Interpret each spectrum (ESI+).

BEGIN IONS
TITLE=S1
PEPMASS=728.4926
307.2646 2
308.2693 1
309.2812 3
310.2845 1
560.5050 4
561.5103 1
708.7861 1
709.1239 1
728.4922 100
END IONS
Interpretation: Tentative formulas, best first: C39H70NO11+ (score 0.10, explains 83%). Eluted at 641 s.

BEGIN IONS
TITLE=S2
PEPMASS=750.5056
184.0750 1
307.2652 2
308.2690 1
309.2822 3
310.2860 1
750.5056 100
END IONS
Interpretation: Tentative formulas, best first: C42H73NO8P+ (score 0.19, explains 100%). Eluted at 642 s.

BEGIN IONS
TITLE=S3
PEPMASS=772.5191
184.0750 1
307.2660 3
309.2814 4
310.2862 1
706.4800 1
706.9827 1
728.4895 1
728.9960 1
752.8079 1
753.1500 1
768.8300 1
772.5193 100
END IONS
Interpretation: A weak lead: PS 35:3, C41H74NO10P, [M+H]+. This scan alone may not settle the call. Eluted at 643 s.
Annotated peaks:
772.5193 C41H75NO10P+ (precursor)
728.4895 C39H71NO9P+
706.4800 C40H69NO7P+
309.2814 C20H37O2+
307.2660 C20H35O2+

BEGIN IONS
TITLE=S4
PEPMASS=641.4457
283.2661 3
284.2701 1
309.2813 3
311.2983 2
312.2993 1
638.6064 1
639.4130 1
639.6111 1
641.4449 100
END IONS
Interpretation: Tentative formulas, best first: C32H65O12+ (score 0.09, explains 74%). Eluted at 672 s.

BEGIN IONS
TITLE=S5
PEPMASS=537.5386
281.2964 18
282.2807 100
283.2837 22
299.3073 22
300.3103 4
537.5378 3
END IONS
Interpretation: Tentatively N-[2-(hexadecanoylamino)ethyl]hexadecanamide, CCCCCCCCCCCCCCCC(=O)NCCNC(=O)CCCCCCCCCCCCCCC or a related isomer (C34H68N2O2, [M+H]+). Class: Fatty Acyls. Eluted at 689 s.
Annotated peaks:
537.5378 C34H69N2O2+ (precursor)
299.3073 C18H39N2O+
282.2807 C18H36NO+
281.2964 C18H37N2+
Structure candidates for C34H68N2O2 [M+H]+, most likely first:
N-[2-(hexadecanoylamino)ethyl]hexadecanamide, CCCCCCCCCCCCCCCC(=O)NCCNC(=O)CCCCCCCCCCCCCCC (68%)
something else (32%)

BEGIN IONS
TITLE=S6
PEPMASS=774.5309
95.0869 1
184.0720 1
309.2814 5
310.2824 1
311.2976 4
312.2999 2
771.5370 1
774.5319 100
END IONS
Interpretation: Best ion formula, uncertain: C41H77NO10P+. Eluted at 696 s.
Annotated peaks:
774.5319 C41H77NO10P+ (precursor)
311.2976 C20H39O2+
309.2814 C20H37O2+
184.0720 C5H15NO4P+
95.0869 C7H11+

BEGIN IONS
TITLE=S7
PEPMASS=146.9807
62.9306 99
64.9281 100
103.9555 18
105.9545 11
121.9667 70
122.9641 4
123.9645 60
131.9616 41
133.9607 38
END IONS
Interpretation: Reads as inorganic or metal-containing ion. Eluted at 703 s.

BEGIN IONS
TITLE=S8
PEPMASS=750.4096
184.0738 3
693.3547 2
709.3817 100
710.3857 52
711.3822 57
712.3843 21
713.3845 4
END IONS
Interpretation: Tentative formulas, best first: C39H60NO13+ (score 0.11, explains 100%). Eluted at 723 s.

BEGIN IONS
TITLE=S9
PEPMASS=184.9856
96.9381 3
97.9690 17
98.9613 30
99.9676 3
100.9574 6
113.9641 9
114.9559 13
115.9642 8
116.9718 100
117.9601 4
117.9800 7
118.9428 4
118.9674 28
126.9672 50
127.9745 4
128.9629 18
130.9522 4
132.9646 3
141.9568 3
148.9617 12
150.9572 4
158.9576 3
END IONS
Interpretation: Reads as inorganic or metal-containing ion. Eluted at 733 s.

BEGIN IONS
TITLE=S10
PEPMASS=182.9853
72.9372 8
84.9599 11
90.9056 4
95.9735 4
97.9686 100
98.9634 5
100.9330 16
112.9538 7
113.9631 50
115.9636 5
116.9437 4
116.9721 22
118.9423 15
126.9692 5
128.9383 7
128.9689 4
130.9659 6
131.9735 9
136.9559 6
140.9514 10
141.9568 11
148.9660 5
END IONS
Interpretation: Reads as inorganic or metal-containing ion. Eluted at 738 s.

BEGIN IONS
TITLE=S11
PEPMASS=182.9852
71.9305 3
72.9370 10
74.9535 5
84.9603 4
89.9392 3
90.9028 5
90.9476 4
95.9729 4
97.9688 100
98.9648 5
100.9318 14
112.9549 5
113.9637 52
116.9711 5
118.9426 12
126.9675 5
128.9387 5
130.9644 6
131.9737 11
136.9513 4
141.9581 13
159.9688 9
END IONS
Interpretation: Reads as inorganic or metal-containing ion. Eluted at 745 s.

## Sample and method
Species: Homo sapiens
MS platform: maXis
This injection: time: time point 9; material: saliva; extract: methanol
Study: SEED - Saliva Metabolomics
Keywords: SEED, Saliva
Accession: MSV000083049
